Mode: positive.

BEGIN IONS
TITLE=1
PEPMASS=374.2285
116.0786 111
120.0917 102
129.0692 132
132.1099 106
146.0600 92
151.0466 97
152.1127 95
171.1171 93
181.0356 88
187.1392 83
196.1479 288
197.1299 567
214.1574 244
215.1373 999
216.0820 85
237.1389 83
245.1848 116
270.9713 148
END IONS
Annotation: The ion is C17H32N3O6+. This scan alone may not settle the call. Eluted at 167 s.

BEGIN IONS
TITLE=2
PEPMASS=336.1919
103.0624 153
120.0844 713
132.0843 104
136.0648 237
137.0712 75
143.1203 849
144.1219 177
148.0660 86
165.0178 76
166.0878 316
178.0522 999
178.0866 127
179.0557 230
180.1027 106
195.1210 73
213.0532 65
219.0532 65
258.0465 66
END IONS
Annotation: Ion C17H26N3O4+, likely [M+H]+ of C17H25N3O4; structure open. Much of the strong signal is not assigned to this ion. Eluted at 186 s.

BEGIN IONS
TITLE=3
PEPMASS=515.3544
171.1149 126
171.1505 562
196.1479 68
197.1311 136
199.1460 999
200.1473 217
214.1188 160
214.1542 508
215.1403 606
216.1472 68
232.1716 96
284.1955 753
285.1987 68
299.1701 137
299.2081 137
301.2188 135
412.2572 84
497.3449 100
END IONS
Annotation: Ion C24H47N6O6+, likely [M+H]+ of C24H46N6O6; structure open. Eluted at 175 s.
Assigned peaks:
- 171.1149 C8H15N2O2+
- 171.1505 C9H19N2O+
- 199.1460 C10H19N2O2+
- 214.1188 C9H16N3O3+
- 215.1403 C10H19N2O3+
- 216.1472 C8H18N5O2+
- 232.1716 C15H22NO+
- 284.1955 C9H26N5O5+
- 299.1701 C8H23N6O6+
- 299.2081 C14H27N4O3+
- 412.2572 C19H34N5O5+
- 497.3449 C24H45N6O5+

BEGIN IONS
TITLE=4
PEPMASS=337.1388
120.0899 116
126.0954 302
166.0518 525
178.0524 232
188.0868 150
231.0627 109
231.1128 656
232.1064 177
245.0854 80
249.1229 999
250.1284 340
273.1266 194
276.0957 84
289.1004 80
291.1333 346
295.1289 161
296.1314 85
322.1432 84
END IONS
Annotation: Ion C16H21N2O6+, likely [M+H]+ of C16H20N2O6; structure open. Class: Carboxylic acids and derivatives. Eluted at 149 s.
Assigned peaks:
- 166.0518 C8H8NO3+
- 231.0627 C8H11N2O6+
- 231.1128 C13H15N2O2+
- 273.1266 C15H17N2O3+
- 291.1333 C15H19N2O4+
- 295.1289 C14H19N2O5+

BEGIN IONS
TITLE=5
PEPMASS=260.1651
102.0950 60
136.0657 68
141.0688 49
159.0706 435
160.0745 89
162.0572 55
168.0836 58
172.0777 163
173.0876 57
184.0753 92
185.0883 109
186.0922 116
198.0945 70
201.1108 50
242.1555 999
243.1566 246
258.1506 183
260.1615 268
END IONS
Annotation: Ion C16H22NO2+, likely [M+H]+ of C16H21NO2; structure open. Eluted at 206 s.
Assigned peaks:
- 172.0777 C11H10NO+
- 186.0922 C12H12NO+
- 242.1555 C16H20NO+
Possible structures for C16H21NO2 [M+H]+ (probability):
- CC(O)CCCCCc1cc(O)c2ccccc2n1 (in silico) (0.05)
- CCCC(O)CCCc1cc(O)c2ccccc2n1 (in silico) (0.05)
- 2-(7-hydroxyheptyl)-1H-quinolin-4-one, O=c1cc(CCCCCCCO)[nH]c2ccccc12 (0.04)
- none of these (0.86)

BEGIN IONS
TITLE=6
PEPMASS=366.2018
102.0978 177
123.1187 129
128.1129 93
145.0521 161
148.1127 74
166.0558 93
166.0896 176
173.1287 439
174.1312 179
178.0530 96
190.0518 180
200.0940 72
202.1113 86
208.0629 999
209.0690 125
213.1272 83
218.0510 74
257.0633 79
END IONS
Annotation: Ion C18H28N3O5+, likely [M+H]+ of C18H27N3O5; structure open. Class: Polypeptides. This scan alone may not settle the call. Eluted at 184 s.
Assigned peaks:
- 123.1187 C9H15+
- 145.0521 C9H7NO+•
- 148.1127 C10H14N+
- 173.1287 C8H17N2O2+
- 190.0518 C10H8NO3+
- 200.0940 C9H14NO4+
- 208.0629 C10H10NO4+
Possible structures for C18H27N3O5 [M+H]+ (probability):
- Leu-Ser-Phe, CC(C)CC(N)C(=O)NC(CO)C(=O)NC(Cc1ccccc1)C(=O)O (0.05)
- Ser-Leu-Phe, CC(C)CC(NC(=O)C(N)CO)C(=O)NC(Cc1ccccc1)C(=O)O (0.04)
- Val-Thr-Phe, CC(C)C(N)C(=O)NC(C(=O)NC(Cc1ccccc1)C(=O)O)C(C)O (0.03)
- none of these (0.88)

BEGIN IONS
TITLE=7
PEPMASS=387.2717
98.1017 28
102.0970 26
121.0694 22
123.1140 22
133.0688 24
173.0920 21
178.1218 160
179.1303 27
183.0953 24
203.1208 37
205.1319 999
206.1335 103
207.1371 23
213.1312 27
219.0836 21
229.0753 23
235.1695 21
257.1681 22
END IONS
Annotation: Best ion formula, uncertain: C20H36N4NaO2+. Eluted at 211 s.
Assigned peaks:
- 178.1218 C9H17NNaO+
- 205.1319 C10H18N2NaO+

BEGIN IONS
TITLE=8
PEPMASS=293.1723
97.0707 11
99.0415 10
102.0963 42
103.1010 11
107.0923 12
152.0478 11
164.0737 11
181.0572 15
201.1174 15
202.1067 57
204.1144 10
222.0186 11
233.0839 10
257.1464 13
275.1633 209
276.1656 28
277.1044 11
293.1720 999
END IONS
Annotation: Best ion formula, uncertain: C15H26NaO4+. Eluted at 168 s.
Assigned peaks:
- 99.0415 C3H8NaO2+
- 275.1633 C15H24NaO3+
- 293.1720 precursor

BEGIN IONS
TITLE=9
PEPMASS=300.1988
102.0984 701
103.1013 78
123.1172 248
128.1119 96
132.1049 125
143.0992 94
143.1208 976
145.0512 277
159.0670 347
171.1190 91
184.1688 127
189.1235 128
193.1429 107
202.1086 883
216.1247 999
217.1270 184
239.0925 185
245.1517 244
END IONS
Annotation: Low-mass fragments fit 171.1190 C13H15+, 123.1172 C9H15+. Eluted at 177 s.

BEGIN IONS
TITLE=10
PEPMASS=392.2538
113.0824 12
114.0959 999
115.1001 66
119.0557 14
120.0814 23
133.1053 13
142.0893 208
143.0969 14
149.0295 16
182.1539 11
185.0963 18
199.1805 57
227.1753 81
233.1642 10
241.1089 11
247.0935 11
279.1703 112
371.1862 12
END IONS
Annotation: Best ion formula, uncertain: C21H34N3O4+. This scan alone may not settle the call. Much of the strong signal is not assigned to this ion. Eluted at 212 s.

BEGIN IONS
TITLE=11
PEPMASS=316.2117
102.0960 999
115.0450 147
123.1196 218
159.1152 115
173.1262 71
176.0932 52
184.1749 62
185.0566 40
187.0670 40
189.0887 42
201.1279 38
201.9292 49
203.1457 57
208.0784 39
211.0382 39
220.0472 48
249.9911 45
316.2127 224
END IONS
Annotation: Best ion formula, uncertain: C16H30NO5+. This scan alone may not settle the call. Much of the strong signal is not assigned to this ion. Eluted at 138 s.

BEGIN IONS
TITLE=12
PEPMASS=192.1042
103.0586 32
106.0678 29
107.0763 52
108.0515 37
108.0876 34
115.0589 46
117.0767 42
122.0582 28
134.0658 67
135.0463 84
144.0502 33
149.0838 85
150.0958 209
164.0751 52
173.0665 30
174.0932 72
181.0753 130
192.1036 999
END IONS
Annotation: The ion is C11H14NO2+. Eluted at 137 s.

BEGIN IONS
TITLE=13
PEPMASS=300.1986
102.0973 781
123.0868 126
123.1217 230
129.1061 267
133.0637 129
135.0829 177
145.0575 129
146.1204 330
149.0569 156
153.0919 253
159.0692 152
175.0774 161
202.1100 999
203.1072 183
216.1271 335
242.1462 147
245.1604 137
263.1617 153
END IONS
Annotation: No confident match or formula. Eluted at 183 s.

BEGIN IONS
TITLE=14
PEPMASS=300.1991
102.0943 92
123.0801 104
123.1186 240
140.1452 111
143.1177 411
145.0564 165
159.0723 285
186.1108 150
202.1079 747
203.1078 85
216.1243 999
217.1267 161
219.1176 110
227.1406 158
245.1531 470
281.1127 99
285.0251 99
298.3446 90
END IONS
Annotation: Low-mass fragments fit 140.1452 C9H18N+, 123.1186 C9H15+. Eluted at 170 s.

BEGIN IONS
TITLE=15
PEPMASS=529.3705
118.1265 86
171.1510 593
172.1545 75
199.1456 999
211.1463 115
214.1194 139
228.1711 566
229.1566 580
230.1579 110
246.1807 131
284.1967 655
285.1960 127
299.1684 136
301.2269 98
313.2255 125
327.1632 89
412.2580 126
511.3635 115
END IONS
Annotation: Ion C25H49N6O6+, likely [M+H]+ of C25H48N6O6; structure open. Eluted at 192 s.
Assigned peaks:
- 171.1510 C9H19N2O+
- 199.1456 C10H19N2O2+
- 211.1463 C11H19N2O2+
- 214.1194 C9H16N3O3+
- 228.1711 C11H22N3O2+
- 229.1566 C11H21N2O3+
- 299.1684 C8H23N6O6+
- 313.2255 C15H29N4O3+
- 412.2580 C19H34N5O5+
- 511.3635 C25H47N6O5+

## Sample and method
Source: Trachymyrmex septentrionalis fungus garden with Trichoderma
Acquired on: impact
Preparation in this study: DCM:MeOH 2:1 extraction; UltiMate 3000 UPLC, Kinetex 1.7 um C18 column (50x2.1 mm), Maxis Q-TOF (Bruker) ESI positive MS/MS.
Sample metadata: material: fungus garden; extract: dichloromethane-methanol 2:1; treatment: Trichoderma sp. JKS1921
Study: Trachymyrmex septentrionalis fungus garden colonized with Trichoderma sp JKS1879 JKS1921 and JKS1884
